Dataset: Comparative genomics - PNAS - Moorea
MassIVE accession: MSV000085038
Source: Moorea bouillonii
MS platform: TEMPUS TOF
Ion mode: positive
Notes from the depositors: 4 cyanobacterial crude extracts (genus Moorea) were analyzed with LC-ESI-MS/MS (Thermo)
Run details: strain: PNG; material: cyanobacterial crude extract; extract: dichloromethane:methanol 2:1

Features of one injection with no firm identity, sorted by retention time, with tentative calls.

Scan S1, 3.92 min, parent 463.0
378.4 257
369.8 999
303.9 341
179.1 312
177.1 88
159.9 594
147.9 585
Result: Reads as inorganic or metal-containing ion. Confidence 0.65.

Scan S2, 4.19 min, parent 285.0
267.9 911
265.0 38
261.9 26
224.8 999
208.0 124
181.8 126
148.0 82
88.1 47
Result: Reads as inorganic or metal-containing ion. Confidence 0.65.

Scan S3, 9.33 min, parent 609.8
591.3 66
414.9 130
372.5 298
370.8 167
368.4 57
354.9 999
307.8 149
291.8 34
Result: Reads as inorganic or metal-containing ion. Confidence 0.65.

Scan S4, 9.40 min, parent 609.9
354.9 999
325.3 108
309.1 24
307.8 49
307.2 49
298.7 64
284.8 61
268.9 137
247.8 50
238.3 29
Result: Reads as inorganic or metal-containing ion. Confidence 0.65.

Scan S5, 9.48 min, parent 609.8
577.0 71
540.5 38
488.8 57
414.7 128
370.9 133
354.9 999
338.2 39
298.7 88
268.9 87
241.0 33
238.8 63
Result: Reads as inorganic or metal-containing ion. Confidence 0.65.

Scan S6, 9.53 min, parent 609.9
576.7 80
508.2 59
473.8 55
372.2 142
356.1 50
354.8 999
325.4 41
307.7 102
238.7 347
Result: Reads as inorganic or metal-containing ion. Confidence 0.65.

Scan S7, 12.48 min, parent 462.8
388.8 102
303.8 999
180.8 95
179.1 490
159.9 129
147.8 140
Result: Reads as inorganic or metal-containing ion. Confidence 0.65.

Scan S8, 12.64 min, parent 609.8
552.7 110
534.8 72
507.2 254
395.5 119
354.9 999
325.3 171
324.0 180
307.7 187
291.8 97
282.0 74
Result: Reads as inorganic or metal-containing ion. Confidence 0.65.

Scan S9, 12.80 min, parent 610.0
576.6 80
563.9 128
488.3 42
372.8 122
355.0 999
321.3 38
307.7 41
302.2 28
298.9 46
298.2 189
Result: Reads as inorganic or metal-containing ion. Confidence 0.65.

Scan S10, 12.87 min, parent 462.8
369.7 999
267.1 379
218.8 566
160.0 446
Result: Reads as inorganic or metal-containing ion. Confidence 0.65.

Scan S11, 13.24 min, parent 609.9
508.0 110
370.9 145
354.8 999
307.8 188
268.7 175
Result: Reads as inorganic or metal-containing ion. Confidence 0.65.

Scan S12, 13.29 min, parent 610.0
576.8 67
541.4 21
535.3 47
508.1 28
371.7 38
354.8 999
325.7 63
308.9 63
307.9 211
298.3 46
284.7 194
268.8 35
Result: Reads as inorganic or metal-containing ion. Confidence 0.65.

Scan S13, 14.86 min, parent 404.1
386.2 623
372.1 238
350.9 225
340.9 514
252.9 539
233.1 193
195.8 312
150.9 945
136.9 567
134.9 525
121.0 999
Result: Reads as inorganic or metal-containing ion. Confidence 0.65.

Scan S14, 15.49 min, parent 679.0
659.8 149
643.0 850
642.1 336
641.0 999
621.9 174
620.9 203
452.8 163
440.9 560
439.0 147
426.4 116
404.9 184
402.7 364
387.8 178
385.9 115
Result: Reads as inorganic or metal-containing ion. Confidence 0.65.

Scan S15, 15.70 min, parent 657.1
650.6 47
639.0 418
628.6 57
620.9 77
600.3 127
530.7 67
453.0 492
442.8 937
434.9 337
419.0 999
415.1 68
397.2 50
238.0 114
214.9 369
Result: Reads as inorganic or metal-containing ion. Confidence 0.65.

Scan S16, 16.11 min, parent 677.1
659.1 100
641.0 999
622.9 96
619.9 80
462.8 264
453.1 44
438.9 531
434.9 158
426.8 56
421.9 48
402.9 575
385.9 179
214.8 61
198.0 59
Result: Reads as inorganic or metal-containing ion. Confidence 0.65.

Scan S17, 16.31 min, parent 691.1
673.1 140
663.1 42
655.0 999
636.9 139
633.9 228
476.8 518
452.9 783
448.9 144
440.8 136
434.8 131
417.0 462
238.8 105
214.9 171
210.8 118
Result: Reads as inorganic or metal-containing ion. Confidence 0.65.

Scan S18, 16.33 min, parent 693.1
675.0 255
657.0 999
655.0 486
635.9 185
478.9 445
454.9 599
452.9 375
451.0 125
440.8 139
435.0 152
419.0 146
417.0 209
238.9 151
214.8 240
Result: Reads as inorganic or metal-containing ion. Confidence 0.65.

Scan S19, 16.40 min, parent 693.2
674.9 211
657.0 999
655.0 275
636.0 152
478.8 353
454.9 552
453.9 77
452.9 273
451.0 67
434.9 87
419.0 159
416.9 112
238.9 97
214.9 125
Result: Reads as inorganic or metal-containing ion. Confidence 0.65.

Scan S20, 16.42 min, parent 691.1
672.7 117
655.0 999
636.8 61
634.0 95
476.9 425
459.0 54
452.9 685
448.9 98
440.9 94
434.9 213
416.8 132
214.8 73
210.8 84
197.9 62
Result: Reads as inorganic or metal-containing ion. Confidence 0.65.

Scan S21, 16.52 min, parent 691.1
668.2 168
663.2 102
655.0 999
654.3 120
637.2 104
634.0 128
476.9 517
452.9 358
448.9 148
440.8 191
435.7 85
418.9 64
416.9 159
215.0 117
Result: Reads as inorganic or metal-containing ion. Confidence 0.65.
